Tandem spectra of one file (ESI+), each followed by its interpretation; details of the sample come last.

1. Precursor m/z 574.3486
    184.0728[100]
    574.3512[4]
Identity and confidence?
Best ion formula, uncertain: C29H53NO8P+. Elutes at 1.8 min. Energy setting: 25.
Fragment ions: 184.0728 C5H15NO4P+; 574.3512 precursor

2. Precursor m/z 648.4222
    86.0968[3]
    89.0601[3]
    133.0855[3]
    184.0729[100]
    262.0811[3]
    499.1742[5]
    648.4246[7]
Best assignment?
Best ion formula, uncertain: C33H63NO9P+. Elutes at 1.8 min. Energy setting: 25.
Fragment ions: 184.0729 C5H15NO4P+; 648.4246 precursor

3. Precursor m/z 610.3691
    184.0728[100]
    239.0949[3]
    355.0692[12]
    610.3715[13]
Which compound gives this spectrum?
Likely formula C29H56NO10P ([M+H]+, ion C29H57NO10P+). Class: Glycerophospholipids. Confidence 0.89. Elutes at 1.8 min. Energy setting: 25.
Fragment ions: 184.0728 C5H15NO4P+; 610.3715 precursor

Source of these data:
Source: Homo sapiens
MS platform: ABI Sciex 6600 TripleTOF
Study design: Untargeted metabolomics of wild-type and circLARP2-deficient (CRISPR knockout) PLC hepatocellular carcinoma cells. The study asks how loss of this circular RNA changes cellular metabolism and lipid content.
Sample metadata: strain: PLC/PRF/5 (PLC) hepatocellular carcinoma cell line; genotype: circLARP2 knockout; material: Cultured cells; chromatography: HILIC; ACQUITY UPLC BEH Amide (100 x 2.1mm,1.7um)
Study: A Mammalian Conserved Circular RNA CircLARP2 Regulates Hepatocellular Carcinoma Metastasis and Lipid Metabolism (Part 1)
